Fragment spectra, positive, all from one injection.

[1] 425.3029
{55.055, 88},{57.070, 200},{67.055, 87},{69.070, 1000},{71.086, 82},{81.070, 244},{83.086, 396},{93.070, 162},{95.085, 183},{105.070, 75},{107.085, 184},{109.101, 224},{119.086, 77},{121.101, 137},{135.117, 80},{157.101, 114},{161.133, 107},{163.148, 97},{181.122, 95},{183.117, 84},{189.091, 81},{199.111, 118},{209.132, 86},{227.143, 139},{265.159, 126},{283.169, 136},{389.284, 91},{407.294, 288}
Ranked ion formulas (unconfirmed): C21H46O6P+ (82% of fragment height); C26H42NaO3+ (82% of fragment height). Top candidate: [M+H]+ of C21H45O6P. Assuming C21H46O6P+: peaks explained: 183.117 C14H15+, 181.122 C11H17O2+, 163.148 C12H19+, 161.133 C12H17+, 157.101 C12H13+, 119.086 C9H11+, 109.101 C8H13+, 107.085 C8H11+, 105.070 C8H9+, 95.085 C7H11+, 93.070 C7H9+, 83.086 C6H11+, 81.070 C6H9+, 71.086 C5H11+, 69.070 C5H9+, 67.055 C5H7+, 57.070 C4H9+, 55.055 C4H7+. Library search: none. Retention time: 7.2 min.

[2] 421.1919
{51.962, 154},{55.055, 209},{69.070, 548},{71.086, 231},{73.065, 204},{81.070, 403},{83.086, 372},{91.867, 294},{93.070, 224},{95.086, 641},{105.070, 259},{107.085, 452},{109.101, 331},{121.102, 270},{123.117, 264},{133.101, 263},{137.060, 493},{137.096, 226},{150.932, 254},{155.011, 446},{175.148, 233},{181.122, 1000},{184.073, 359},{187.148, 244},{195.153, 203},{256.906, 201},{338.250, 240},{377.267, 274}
Small ions: 137.096 C9H13O+, 137.060 C8H9O2+, 109.101 C8H13+, 107.085 C8H11+, 105.070 C8H9+, 95.086 C7H11+, 83.086 C6H11+, 81.070 C6H9+, 73.065 C4H9O+, 71.086 C5H11+, 69.070 C5H9+. No formula scored well. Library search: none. Retention time: 7.2 min.

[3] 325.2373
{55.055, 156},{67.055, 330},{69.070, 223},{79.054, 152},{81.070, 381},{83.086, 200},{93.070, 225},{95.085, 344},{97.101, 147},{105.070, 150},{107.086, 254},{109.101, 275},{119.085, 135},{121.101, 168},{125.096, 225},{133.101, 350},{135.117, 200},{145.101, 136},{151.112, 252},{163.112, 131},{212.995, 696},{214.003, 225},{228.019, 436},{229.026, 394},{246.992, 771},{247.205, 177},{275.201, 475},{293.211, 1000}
C19H33O4+; most likely C19H32O4 as [M+H]+. No structure assigned. (p = 0.82). Retention time: 7.4 min.
Assigned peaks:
293.211 C18H29O3+ (loss of CH4O)
275.201 C18H27O2+ (loss of CH6O2)
247.205 C17H27O+ (loss of C2H6O3)
163.112 C11H15O+ (loss of C8H18O3)
151.112 C10H15O+ (loss of C9H18O3)
125.096 C8H13O+
119.085 C9H11+
109.101 C8H13+
107.086 C8H11+
105.070 C8H9+
97.101 C7H13+
95.085 C7H11+
93.070 C7H9+
83.086 C6H11+
81.070 C6H9+
79.054 C6H7+
69.070 C5H9+
67.055 C5H7+
55.055 C4H7+

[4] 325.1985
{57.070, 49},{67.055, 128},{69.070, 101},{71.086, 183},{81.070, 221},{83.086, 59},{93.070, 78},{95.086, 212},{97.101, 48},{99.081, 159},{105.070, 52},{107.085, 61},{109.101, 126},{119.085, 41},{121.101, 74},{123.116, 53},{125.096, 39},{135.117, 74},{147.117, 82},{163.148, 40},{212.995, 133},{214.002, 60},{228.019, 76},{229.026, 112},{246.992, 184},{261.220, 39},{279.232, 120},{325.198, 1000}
Small ions: 163.148 C12H19+, 125.096 C8H13O+, 119.085 C9H11+, 109.101 C8H13+, 107.085 C8H11+, 105.070 C8H9+, 99.081 C6H11O+, 97.101 C7H13+, 95.086 C7H11+, 93.070 C7H9+, 83.086 C6H11+, 81.070 C6H9+, 71.086 C5H11+, 69.070 C5H9+, 67.055 C5H7+, 57.070 C4H9+. No formula scored well. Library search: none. Retention time: 7.3 min.

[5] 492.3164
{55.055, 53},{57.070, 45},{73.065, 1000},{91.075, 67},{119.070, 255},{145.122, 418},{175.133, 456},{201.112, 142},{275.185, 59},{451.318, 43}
Ion formula probably C24H46NO9+. (p = 0.51). Retention time: 7.7 min.
Assigned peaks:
275.185 C14H27O5+
201.112 C10H17O4+
175.133 C9H19O3+
145.122 C8H17O2+
119.070 C5H11O3+
91.075 C4H11O2+
73.065 C4H9O+
57.070 C4H9+
55.055 C4H7+

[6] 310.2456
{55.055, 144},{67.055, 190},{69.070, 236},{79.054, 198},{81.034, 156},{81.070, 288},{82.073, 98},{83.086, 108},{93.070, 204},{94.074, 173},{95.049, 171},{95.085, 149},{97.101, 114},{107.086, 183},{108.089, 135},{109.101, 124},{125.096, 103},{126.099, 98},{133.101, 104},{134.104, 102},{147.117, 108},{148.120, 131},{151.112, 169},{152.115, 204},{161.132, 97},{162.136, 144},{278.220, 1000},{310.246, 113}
Composition C19H33O3+; not identified further. What was isolated is the M+1 isotope of that ion. (p = 0.95). Retention time: 7.6 min.

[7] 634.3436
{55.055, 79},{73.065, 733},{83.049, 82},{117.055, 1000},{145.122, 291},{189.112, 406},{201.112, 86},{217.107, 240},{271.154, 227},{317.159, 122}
Ranked ion formulas (unconfirmed): C30H52NO13+ (93% of fragment height). Top candidate: [M+NH4]+ of C30H48O13. Assuming C30H52NO13+: main product ions: 317.159 C15H25O7+, 271.154 C14H23O5+, 217.107 C10H17O5+, 201.112 C10H17O4+, 189.112 C9H17O4+, 145.122 C8H17O2+, 117.055 C5H9O3+, 83.049 C5H7O+, 73.065 C4H9O+, 55.055 C4H7+. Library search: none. Retention time: 7.3 min.

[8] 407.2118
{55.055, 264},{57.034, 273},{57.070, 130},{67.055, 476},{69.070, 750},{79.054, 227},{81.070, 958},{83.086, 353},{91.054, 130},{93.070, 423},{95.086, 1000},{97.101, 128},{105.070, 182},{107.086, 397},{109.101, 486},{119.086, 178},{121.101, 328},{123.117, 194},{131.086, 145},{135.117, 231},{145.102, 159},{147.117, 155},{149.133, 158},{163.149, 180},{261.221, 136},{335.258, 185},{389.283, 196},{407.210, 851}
Small ions: 163.149 C12H19+, 149.133 C11H17+, 119.086 C9H11+, 109.101 C8H13+, 107.086 C8H11+, 105.070 C8H9+, 97.101 C7H13+, 95.086 C7H11+, 93.070 C7H9+, 91.054 C7H7+, 83.086 C6H11+, 81.070 C6H9+, 79.054 C6H7+, 69.070 C5H9+, 67.055 C5H7+, 57.070 C4H9+, 57.034 C3H5O+. No formula scored well. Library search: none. Retention time: 7.4 min.

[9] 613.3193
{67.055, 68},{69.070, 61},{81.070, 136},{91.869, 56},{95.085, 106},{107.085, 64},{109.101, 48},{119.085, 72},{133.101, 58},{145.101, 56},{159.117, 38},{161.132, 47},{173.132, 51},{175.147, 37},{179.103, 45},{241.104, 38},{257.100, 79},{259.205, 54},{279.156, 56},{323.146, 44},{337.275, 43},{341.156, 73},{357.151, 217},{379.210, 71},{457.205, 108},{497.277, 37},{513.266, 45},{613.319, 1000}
Small ions: 173.132 C13H17+, 161.132 C12H17+, 159.117 C12H15+, 119.085 C9H11+, 109.101 C8H13+, 107.085 C8H11+, 95.085 C7H11+, 81.070 C6H9+, 69.070 C5H9+, 67.055 C5H7+. Ranked ion formulas (unconfirmed): C29H50NaO12+ (91% of fragment height). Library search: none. Retention time: 7.6 min.

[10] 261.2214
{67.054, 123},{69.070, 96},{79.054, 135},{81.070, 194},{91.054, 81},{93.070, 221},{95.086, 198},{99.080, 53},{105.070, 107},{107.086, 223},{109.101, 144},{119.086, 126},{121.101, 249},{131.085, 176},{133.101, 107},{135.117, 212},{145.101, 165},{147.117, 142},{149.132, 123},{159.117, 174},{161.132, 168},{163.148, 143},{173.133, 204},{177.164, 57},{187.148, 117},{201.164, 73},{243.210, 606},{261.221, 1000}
Tentatively the lipid FA 18:3 (C18H30O2, [M+H-H2O]+). (p = 0.53). Retention time: 7.7 min.
Assigned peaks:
261.221 C18H29O+ precursor
243.210 C18H27+ (loss of H2O)
201.164 C15H21+ (loss of C3H8O)
187.148 C14H19+ (loss of C4H10O)
177.164 C13H21+ (loss of C5H8O)
173.133 C13H17+ (loss of C5H12O)
163.148 C12H19+ (loss of C6H10O)
161.132 C12H17+ (loss of C6H12O)
159.117 C12H15+ (loss of C6H14O)
149.132 C11H17+ (loss of C7H12O)
119.086 C9H11+ (loss of C9H18O)
109.101 C8H13+ (loss of C10H16O)
107.086 C8H11+ (loss of C10H18O)
105.070 C8H9+ (loss of C10H20O)
99.080 C6H11O+ (loss of C12H18)
95.086 C7H11+ (loss of C11H18O)
93.070 C7H9+ (loss of C11H20O)
91.054 C7H7+ (loss of C11H22O)
81.070 C6H9+ (loss of C12H20O)
79.054 C6H7+ (loss of C12H22O)
69.070 C5H9+ (loss of C13H20O)
67.054 C5H7+ (loss of C13H22O)

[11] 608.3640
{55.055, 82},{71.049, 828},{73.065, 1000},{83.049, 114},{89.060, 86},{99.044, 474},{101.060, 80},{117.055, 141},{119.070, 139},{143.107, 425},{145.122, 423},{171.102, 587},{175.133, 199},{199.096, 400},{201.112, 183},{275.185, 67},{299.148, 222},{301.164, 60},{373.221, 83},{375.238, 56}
Ranked ion formulas (unconfirmed): C29H54NO12+ (100% of fragment height). Top candidate: [M+NH4]+ of C29H50O12. Assuming C29H54NO12+: fragment formulas: 375.238 C19H35O7+, 373.221 C19H33O7+, 301.164 C15H25O6+, 299.148 C15H23O6+, 275.185 C14H27O5+, 201.112 C10H17O4+, 199.096 C10H15O4+, 175.133 C9H19O3+, 171.102 C9H15O3+, 145.122 C8H17O2+, 143.107 C8H15O2+, 119.070 C5H11O3+, 117.055 C5H9O3+, 101.060 C5H9O2+, 99.044 C5H7O2+, 89.060 C4H9O2+, 83.049 C5H7O+, 73.065 C4H9O+, 71.049 C4H7O+, 55.055 C4H7+. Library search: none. Retention time: 7.6 min.

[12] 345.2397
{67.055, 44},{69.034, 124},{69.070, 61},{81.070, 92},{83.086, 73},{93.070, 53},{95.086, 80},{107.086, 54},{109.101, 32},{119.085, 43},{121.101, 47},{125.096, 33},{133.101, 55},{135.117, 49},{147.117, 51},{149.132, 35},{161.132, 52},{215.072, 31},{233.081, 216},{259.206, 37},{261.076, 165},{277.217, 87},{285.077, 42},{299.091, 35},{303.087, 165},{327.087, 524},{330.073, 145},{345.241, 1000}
Composition C20H34NaO3+; not identified further. A better scan would help confirm this. Retention time: 7.3 min.

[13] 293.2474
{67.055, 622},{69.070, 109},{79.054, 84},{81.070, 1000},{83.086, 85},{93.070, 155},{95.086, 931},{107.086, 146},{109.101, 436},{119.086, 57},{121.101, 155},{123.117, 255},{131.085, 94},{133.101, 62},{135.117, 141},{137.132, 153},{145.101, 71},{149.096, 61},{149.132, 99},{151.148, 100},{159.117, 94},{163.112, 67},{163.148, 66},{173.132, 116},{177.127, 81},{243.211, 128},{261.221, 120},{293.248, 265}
Tentatively the lipid FA 18:3 methyl ester (C19H32O2, [M+H]+). (p = 0.59). Retention time: 7.6 min.
Assigned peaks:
293.248 C19H33O2+ precursor
261.221 C18H29O+ (loss of CH4O)
243.211 C18H27+ (loss of CH6O2)
177.127 C12H17O+ (loss of C7H16O)
163.148 C12H19+ (loss of C7H14O2)
163.112 C11H15O+ (loss of C8H18O)
159.117 C12H15+ (loss of C7H18O2)
151.148 C11H19+ (loss of C8H14O2)
149.132 C11H17+ (loss of C8H16O2)
149.096 C10H13O+ (loss of C9H20O)
137.132 C10H17+ (loss of C9H16O2)
119.086 C9H11+ (loss of C10H22O2)
109.101 C8H13+ (loss of C11H20O2)
107.086 C8H11+ (loss of C11H22O2)
95.086 C7H11+ (loss of C12H22O2)
93.070 C7H9+
83.086 C6H11+
81.070 C6H9+
79.054 C6H7+
69.070 C5H9+
67.055 C5H7+

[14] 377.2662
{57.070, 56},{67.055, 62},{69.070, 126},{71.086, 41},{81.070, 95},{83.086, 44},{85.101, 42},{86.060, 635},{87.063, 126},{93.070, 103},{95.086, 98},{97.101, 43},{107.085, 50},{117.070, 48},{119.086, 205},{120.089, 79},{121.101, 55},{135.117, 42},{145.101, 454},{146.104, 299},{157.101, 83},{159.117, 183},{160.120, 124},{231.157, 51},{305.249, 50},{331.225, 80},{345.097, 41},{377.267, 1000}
Ion formula probably C21H38NaO4+. This ion alone may not settle the call. (p = 0.66). Retention time: 7.4 min.
Assigned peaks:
377.267 C21H38NaO4+ precursor
331.225 C19H32NaO3+ (loss of C2H6O)
159.117 C12H15+
157.101 C12H13+
119.086 C9H11+
117.070 C9H9+
107.085 C8H11+
97.101 C7H13+
95.086 C7H11+
93.070 C7H9+
85.101 C6H13+
83.086 C6H11+
81.070 C6H9+
71.086 C5H11+
69.070 C5H9+
67.055 C5H7+
57.070 C4H9+

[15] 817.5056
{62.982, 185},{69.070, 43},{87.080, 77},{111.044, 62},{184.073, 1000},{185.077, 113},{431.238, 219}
Small ions: 111.044 C6H7O2+, 87.080 C5H11O+. No formula scored well. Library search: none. Retention time: 7.5 min.

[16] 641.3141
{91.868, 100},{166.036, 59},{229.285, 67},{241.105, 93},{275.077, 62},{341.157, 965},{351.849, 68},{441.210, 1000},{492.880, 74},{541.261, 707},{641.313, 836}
C30H50NaO13+; most likely C30H50O13 as [M+Na]+. No structure assigned. This ion alone may not settle the call. (p = 0.88). Retention time: 7.2 min.
Assigned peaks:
641.313 C30H50NaO13+ precursor
541.261 C25H42NaO11+ (loss of C5H8O2)
441.210 C20H34NaO9+
341.157 C15H26NaO7+
275.077 C11H15O8+
241.105 C10H18NaO5+

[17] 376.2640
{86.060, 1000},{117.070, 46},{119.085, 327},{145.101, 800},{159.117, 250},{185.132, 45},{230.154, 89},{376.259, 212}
Ion formula probably C26H34NO+. (p = 0.58). Retention time: 7.4 min.
Assigned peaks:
376.259 C26H34NO+ precursor
230.154 C15H20NO+ (loss of C11H14)
185.132 C14H17+ (loss of C12H17NO)
159.117 C12H15+
119.085 C9H11+
117.070 C9H9+
86.060 C4H8NO+

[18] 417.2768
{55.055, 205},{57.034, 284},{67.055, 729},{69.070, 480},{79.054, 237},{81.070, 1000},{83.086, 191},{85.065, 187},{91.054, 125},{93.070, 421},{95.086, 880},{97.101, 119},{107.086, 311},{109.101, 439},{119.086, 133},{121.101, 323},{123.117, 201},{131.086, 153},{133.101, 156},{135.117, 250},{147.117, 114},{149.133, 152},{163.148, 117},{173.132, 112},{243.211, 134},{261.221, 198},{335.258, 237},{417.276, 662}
Ion formula probably C27H38NaO2+. This ion alone may not settle the call. (p = 0.69). Retention time: 7.3 min.
Assigned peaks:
417.276 C27H38NaO2+ precursor
261.221 C18H29O+ (loss of C9H9NaO)
243.211 C18H27+ (loss of C9H11NaO2)
173.132 C13H17+
163.148 C12H19+
149.133 C11H17+
119.086 C9H11+
109.101 C8H13+
107.086 C8H11+
97.101 C7H13+
95.086 C7H11+
93.070 C7H9+
91.054 C7H7+
85.065 C5H9O+
83.086 C6H11+
81.070 C6H9+
79.054 C6H7+
69.070 C5H9+
67.055 C5H7+
57.034 C3H5O+
55.055 C4H7+

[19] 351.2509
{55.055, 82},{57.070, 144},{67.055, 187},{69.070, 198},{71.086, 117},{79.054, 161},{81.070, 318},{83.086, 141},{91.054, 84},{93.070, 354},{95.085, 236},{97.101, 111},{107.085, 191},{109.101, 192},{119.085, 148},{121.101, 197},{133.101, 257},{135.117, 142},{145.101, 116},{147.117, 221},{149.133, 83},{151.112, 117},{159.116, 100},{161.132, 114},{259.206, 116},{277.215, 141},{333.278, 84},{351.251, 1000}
Ion formula probably C19H36NaO4+. This ion alone may not settle the call. (p = 0.75). Retention time: 7.6 min.
Assigned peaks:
351.251 C19H36NaO4+ precursor
277.215 C18H29O2+ (loss of CH7NaO2)
259.206 C18H27O+ (loss of CH9NaO3)
161.132 C12H17+ (loss of C7H19NaO4)
159.116 C12H15+ (loss of C7H21NaO4)
151.112 C10H15O+
149.133 C11H17+
119.085 C9H11+
109.101 C8H13+
107.085 C8H11+
97.101 C7H13+
95.085 C7H11+
93.070 C7H9+
91.054 C7H7+
83.086 C6H11+
81.070 C6H9+
79.054 C6H7+
71.086 C5H11+
69.070 C5H9+
67.055 C5H7+
57.070 C4H9+
55.055 C4H7+

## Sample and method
Source given for the study: environmental samples
MS platform: Q Exactive
Run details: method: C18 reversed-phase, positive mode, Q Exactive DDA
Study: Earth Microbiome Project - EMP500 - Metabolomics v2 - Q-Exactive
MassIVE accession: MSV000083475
